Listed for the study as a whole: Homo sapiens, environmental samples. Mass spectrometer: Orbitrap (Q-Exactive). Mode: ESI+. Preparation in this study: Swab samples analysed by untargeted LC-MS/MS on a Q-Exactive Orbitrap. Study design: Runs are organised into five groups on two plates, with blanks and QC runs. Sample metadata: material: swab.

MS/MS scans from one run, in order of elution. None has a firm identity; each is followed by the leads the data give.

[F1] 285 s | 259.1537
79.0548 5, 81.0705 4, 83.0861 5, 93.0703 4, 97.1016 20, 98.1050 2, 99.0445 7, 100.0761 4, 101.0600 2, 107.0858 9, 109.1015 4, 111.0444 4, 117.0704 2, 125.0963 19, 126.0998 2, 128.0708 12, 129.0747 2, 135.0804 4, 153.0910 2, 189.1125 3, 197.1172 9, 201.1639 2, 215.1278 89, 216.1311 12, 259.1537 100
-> [M+H]+ of C13H22O5; best candidate, uncertain: 1,4,7-trioxacyclohexadecane-8,16-dione, O=C1CCCCCCCC(=O)OCCOCCO1. (p = 0.53).
Ranked candidates: 1,4,7-trioxacyclohexadecane-8,16-dione, O=C1CCCCCCCC(=O)OCCOCCO1 as [M+H]+, p=53%; 9-[2-(2-hydroxyethoxy)ethoxy]-9-oxononanoic acid, O=C(O)CCCCCCCC(=O)OCCOCCO as [M+H-H2O]+, p=5%; bis(2-hydroxyethyl) nonanedioate, O=C(CCCCCCCC(=O)OCCO)OCCO as [M+H-H2O]+, p=4%; none of these, p=38%
Annotated peaks: 79.0548 C6H7+ (C7H16O5 lost); 81.0705 C6H9+ (C7H14O5 lost); 83.0861 C6H11+ (C7H12O5 lost); 93.0703 C7H9+ (C6H14O5 lost); 97.1016 C7H13+ (C6H10O5 lost); 99.0445 C5H7O2+ (C8H16O3 lost); 107.0858 C8H11+ (C5H12O5 lost); 109.1015 C8H13+ (C5H10O5 lost); 111.0444 C6H7O2+ (C7H16O3 lost); 197.1172 C11H17O3+ (C2H6O2 lost); 215.1278 C11H19O4+ (C2H4O lost); 259.1537 precursor

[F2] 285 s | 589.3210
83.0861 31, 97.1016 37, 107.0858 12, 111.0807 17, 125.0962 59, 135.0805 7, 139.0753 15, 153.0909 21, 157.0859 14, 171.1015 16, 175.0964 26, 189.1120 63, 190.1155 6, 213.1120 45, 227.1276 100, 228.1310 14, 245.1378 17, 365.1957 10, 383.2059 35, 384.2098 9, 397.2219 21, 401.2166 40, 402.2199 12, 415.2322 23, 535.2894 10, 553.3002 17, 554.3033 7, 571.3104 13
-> Best ion formula, uncertain: C29H49O12+.
Annotated peaks: 83.0861 C6H11+; 97.1016 C7H13+; 107.0858 C8H11+; 111.0807 C7H11O+; 139.0753 C8H11O2+; 153.0909 C9H13O2+; 157.0859 C8H13O3+; 171.1015 C9H15O3+; 175.0964 C8H15O4+; 189.1120 C9H17O4+; 213.1120 C11H17O4+; 227.1276 C12H19O4+; 245.1378 C12H21O5+; 365.1957 C20H29O6+; 383.2059 C20H31O7+; 397.2219 C21H33O7+ (C8H16O5 lost); 401.2166 C20H33O8+ (C9H16O4 lost); 415.2322 C21H35O8+ (C8H14O4 lost); 535.2894 C29H43O9+ (3 H2O lost); 553.3002 C29H45O10+ (2 H2O lost); 571.3104 C29H47O11+ (H2O lost)

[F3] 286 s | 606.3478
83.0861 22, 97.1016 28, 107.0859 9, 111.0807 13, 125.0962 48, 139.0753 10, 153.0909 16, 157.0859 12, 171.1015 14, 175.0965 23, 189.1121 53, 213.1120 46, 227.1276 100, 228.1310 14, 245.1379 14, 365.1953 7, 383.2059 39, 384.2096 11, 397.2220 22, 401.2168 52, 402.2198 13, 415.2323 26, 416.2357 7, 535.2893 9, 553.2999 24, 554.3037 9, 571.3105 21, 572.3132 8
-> Best ion formula, uncertain: C29H52NO12+.
Annotated peaks: 83.0861 C6H11+; 97.1016 C7H13+; 107.0859 C8H11+; 111.0807 C7H11O+; 139.0753 C8H11O2+; 153.0909 C9H13O2+; 157.0859 C8H13O3+; 171.1015 C9H15O3+; 175.0965 C8H15O4+; 189.1121 C9H17O4+; 213.1120 C11H17O4+; 227.1276 C12H19O4+; 245.1379 C12H21O5+; 383.2059 C20H31O7+; 397.2220 C21H33O7+; 401.2168 C20H33O8+; 415.2323 C21H35O8+ (C8H17NO4 lost); 535.2893 C29H43O9+ (H9NO3 lost); 553.2999 C29H45O10+ (2 H2O + NH3 lost); 571.3105 C29H47O11+ (H2O + NH3 lost)

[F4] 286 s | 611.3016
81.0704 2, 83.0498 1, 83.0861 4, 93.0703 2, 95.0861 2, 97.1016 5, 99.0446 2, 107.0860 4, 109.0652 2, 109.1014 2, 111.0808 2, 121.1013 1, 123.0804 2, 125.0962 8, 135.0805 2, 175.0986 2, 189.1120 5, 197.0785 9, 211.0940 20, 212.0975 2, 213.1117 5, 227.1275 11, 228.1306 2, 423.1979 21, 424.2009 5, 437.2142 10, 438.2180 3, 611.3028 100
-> Best ion formula, uncertain: C29H48NaO12+.
Annotated peaks: 81.0704 C6H9+; 83.0498 C5H7O+; 83.0861 C6H11+; 93.0703 C7H9+; 95.0861 C7H11+; 97.1016 C7H13+; 99.0446 C5H7O2+; 107.0860 C8H11+; 109.0652 C7H9O+; 109.1014 C8H13+; 111.0808 C7H11O+; 121.1013 C9H13+; 189.1120 C9H17O4+; 197.0785 C8H14NaO4+; 211.0940 C9H16NaO4+; 213.1117 C11H17O4+; 227.1275 C12H19O4+; 423.1979 C20H32NaO8+ (C9H16O4 lost); 437.2142 C21H34NaO8+ (C8H14O4 lost); 611.3028 precursor

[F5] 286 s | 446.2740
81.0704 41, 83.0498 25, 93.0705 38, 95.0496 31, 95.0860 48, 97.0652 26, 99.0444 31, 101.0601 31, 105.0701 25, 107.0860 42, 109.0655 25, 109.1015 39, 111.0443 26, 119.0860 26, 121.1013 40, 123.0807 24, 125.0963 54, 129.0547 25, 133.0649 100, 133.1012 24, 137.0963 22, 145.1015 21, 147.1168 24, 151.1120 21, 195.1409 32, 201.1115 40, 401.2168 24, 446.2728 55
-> Best ion formula, uncertain: C22H40NO8+. A better scan would help confirm this. (p = 0.70).
Annotated peaks: 81.0704 C6H9+; 83.0498 C5H7O+; 93.0705 C7H9+; 95.0496 C6H7O+; 95.0860 C7H11+; 97.0652 C6H9O+; 99.0444 C5H7O2+; 101.0601 C5H9O2+; 105.0701 C8H9+; 107.0860 C8H11+; 109.0655 C7H9O+; 109.1015 C8H13+; 111.0443 C6H7O2+; 119.0860 C9H11+; 121.1013 C9H13+; 129.0547 C6H9O3+; 133.0649 C9H9O+; 133.1012 C10H13+; 137.0963 C9H13O+; 145.1015 C11H13+; 147.1168 C11H15+; 151.1120 C10H15O+; 201.1115 C10H17O4+; 401.2168 C20H33O8+ (C2H7N lost); 446.2728 precursor

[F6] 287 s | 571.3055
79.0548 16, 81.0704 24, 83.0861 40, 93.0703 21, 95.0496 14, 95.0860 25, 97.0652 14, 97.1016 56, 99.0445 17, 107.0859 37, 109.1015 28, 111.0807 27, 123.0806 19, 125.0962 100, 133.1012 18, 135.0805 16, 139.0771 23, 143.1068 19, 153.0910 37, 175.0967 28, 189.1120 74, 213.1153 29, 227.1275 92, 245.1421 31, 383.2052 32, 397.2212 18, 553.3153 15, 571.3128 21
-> By mass alone: 133.1012 C10H13+, 111.0807 C7H11O+, 109.1015 C8H13+, 107.0859 C8H11+, 99.0445 C5H7O2+, 97.1016 C7H13+, 97.0652 C6H9O+, 95.0860 C7H11+, 95.0496 C6H7O+, 93.0703 C7H9+, 83.0861 C6H11+, 81.0704 C6H9+, 79.0548 C6H7+. Candidate ion formulas, none certain: C28H47N2O8S+ (96% of fragment height). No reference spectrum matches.

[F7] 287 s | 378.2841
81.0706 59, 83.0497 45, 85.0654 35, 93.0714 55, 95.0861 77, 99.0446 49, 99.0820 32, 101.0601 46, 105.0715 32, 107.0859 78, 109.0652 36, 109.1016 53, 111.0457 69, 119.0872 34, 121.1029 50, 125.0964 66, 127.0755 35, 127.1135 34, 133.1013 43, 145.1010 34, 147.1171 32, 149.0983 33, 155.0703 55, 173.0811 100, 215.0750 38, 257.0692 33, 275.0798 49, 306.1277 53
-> By mass alone: 147.1171 C11H15+, 145.1010 C11H13+, 133.1013 C10H13+, 127.0755 C7H11O2+, 109.1016 C8H13+, 109.0652 C7H9O+, 107.0859 C8H11+, 101.0601 C5H9O2+, 99.0446 C5H7O2+, 95.0861 C7H11+, 85.0654 C5H9O+, 83.0497 C5H7O+, 81.0706 C6H9+. Candidate ion formulas, none certain: C19H40NO6+ (70% of fragment height). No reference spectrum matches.

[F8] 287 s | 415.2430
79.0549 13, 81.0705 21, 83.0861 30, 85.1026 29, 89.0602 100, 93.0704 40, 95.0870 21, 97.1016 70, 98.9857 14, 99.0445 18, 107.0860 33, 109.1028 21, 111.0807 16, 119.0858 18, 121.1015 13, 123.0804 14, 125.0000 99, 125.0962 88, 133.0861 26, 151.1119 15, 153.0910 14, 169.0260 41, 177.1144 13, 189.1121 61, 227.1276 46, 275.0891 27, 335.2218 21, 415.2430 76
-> By mass alone: 133.0861 C6H13O3+, 121.1015 C9H13+, 119.0858 C9H11+, 111.0807 C7H11O+, 107.0860 C8H11+, 99.0445 C5H7O2+, 97.1016 C7H13+, 93.0704 C7H9+, 89.0602 C4H9O2+, 83.0861 C6H11+, 81.0705 C6H9+, 79.0549 C6H7+. Often a marker: 133.0861 (polyethylene glycol unit), 89.0602 (polyethylene glycol unit); isomers are possible. No formula scored well. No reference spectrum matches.

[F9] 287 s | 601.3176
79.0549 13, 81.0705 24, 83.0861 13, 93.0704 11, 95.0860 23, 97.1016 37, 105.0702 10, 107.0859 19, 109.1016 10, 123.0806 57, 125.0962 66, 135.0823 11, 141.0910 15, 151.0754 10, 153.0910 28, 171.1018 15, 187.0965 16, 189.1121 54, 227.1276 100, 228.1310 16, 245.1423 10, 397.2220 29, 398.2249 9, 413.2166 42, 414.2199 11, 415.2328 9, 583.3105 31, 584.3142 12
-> Likely formula C30H48O12 ([M+H]+, ion C30H49O12+). A better scan would help confirm this. (p = 0.73).
Annotated peaks: 79.0549 C6H7+; 81.0705 C6H9+; 83.0861 C6H11+; 93.0704 C7H9+; 95.0860 C7H11+; 97.1016 C7H13+; 105.0702 C8H9+; 107.0859 C8H11+; 109.1016 C8H13+; 141.0910 C8H13O2+; 151.0754 C9H11O2+; 153.0910 C9H13O2+; 171.1018 C9H15O3+; 187.0965 C9H15O4+; 189.1121 C9H17O4+; 227.1276 C12H19O4+; 397.2220 C21H33O7+; 413.2166 C21H33O8+ (C9H16O4 lost); 415.2328 C21H35O8+ (C9H14O4 lost); 583.3105 C30H47O11+ (H2O lost)

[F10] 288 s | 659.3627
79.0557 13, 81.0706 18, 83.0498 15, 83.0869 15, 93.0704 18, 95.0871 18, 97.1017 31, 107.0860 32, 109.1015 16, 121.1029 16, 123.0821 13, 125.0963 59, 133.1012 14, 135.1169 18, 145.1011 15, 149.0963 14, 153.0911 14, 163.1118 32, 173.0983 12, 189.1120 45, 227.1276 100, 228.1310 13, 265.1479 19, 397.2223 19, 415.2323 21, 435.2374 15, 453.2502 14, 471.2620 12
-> Candidate ion formulas, none certain: C33H55O13+ (83% of fragment height). If right, neutral C33H54O13, [M+H]+. If C33H55O13+: fragment formulas: 471.2620 C24H39O9+, 453.2502 C24H37O8+, 435.2374 C24H35O7+, 415.2323 C21H35O8+, 397.2223 C21H33O7+, 227.1276 C12H19O4+, 189.1120 C9H17O4+, 163.1118 C11H15O+, 153.0911 C9H13O2+, 149.0963 C10H13O+, 145.1011 C11H13+, 135.1169 C10H15+, 133.1012 C10H13+, 109.1015 C8H13+, 107.0860 C8H11+, 97.1017 C7H13+, 93.0704 C7H9+, 83.0498 C5H7O+, 81.0706 C6H9+. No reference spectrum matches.

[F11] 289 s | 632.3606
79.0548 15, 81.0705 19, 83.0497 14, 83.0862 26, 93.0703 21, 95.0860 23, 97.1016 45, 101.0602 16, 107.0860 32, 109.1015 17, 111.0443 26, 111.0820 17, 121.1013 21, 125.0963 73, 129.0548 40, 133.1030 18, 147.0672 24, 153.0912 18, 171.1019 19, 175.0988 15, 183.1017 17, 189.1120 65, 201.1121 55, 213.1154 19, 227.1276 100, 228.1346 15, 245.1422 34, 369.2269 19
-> Best ion formula, uncertain: C29H55NNaO12+. Another ion of the same compound would help confirm this. (p = 0.74).
Annotated peaks: 79.0548 C6H7+; 81.0705 C6H9+; 83.0497 C5H7O+; 83.0862 C6H11+; 93.0703 C7H9+; 95.0860 C7H11+; 97.1016 C7H13+; 101.0602 C5H9O2+; 107.0860 C8H11+; 109.1015 C8H13+; 111.0443 C6H7O2+; 121.1013 C9H13+; 129.0548 C6H9O3+; 147.0672 C9H9NO+•; 153.0912 C9H13O2+; 171.1019 C9H15O3+; 175.0988 C11H13NO+•; 183.1017 C10H15O3+; 189.1120 C9H17O4+; 201.1121 C10H17O4+; 213.1154 C14H15NO+•; 227.1276 C12H19O4+; 245.1422 C15H19NO2+•

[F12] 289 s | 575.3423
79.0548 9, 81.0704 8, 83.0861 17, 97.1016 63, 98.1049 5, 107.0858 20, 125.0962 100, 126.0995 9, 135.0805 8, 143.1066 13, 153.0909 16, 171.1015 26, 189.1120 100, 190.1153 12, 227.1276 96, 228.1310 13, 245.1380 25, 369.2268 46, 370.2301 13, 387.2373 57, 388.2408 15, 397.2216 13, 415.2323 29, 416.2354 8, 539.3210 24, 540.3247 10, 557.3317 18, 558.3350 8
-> Best ion formula, uncertain: C29H51O11+.
Annotated peaks: 79.0548 C6H7+; 81.0704 C6H9+; 83.0861 C6H11+; 97.1016 C7H13+; 107.0858 C8H11+; 143.1066 C8H15O2+; 153.0909 C9H13O2+; 171.1015 C9H15O3+; 189.1120 C9H17O4+; 227.1276 C12H19O4+; 245.1380 C12H21O5+; 369.2268 C20H33O6+; 387.2373 C20H35O7+ (C9H16O4 lost); 397.2216 C21H33O7+ (C8H18O4 lost); 415.2323 C21H35O8+ (C8H16O3 lost); 539.3210 C29H47O9+ (2 H2O lost); 557.3317 C29H49O10+ (H2O lost)

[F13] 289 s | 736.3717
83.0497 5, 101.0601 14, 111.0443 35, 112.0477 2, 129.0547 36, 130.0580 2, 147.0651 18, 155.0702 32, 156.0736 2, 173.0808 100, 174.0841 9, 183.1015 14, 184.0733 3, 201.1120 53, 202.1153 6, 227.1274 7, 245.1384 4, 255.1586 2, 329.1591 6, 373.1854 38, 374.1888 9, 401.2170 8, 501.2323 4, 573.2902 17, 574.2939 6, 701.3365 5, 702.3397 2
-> Likely formula C34H54O16 ([M+NH4]+, ion C34H58NO16+). (p = 0.89).
Annotated peaks: 83.0497 C5H7O+; 101.0601 C5H9O2+; 111.0443 C6H7O2+; 129.0547 C6H9O3+; 147.0651 C6H11O4+; 155.0702 C8H11O3+; 173.0808 C8H13O4+; 183.1015 C10H15O3+; 201.1120 C10H17O4+; 227.1274 C12H19O4+; 245.1384 C12H21O5+; 329.1591 C16H25O7+; 373.1854 C18H29O8+; 401.2170 C20H33O8+; 573.2902 C28H45O12+ (C6H13NO4 lost); 701.3365 C34H53O15+ (H2O + NH3 lost)

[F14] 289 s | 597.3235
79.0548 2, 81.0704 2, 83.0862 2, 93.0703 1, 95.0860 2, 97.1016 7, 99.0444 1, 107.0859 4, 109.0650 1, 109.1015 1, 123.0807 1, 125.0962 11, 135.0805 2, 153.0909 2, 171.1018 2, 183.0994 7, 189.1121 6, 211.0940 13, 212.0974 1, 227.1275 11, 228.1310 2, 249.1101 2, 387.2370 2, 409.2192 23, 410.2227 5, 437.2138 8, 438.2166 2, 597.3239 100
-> Best ion formula, uncertain: C29H50NaO11+.
Annotated peaks: 79.0548 C6H7+; 81.0704 C6H9+; 83.0862 C6H11+; 93.0703 C7H9+; 95.0860 C7H11+; 97.1016 C7H13+; 99.0444 C5H7O2+; 107.0859 C8H11+; 109.0650 C7H9O+; 109.1015 C8H13+; 153.0909 C9H13O2+; 171.1018 C9H15O3+; 183.0994 C8H16NaO3+; 189.1121 C9H17O4+; 211.0940 C9H16NaO4+; 227.1275 C12H19O4+; 249.1101 C12H18NaO4+; 409.2192 C20H34NaO7+ (C9H16O4 lost); 437.2138 C21H34NaO8+ (C8H16O3 lost); 597.3239 precursor

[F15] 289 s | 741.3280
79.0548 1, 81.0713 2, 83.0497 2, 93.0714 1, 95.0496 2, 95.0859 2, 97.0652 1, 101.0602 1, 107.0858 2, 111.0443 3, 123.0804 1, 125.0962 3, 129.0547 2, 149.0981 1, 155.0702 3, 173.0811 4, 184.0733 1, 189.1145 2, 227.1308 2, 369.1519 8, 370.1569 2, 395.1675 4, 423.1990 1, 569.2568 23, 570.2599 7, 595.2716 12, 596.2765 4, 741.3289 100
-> Likely formula C34H54O16 ([M+Na]+, ion C34H54NaO16+). Another ion of the same compound would help confirm this. (p = 0.82).
Annotated peaks: 79.0548 C6H7+; 83.0497 C5H7O+; 95.0496 C6H7O+; 95.0859 C7H11+; 97.0652 C6H9O+; 101.0602 C5H9O2+; 107.0858 C8H11+; 111.0443 C6H7O2+; 129.0547 C6H9O3+; 155.0702 C8H11O3+; 173.0811 C8H13O4+; 369.1519 C16H26NaO8+; 395.1675 C18H28NaO8+; 423.1990 C20H32NaO8+; 595.2716 C28H44NaO12+ (C6H10O4 lost); 741.3289 precursor
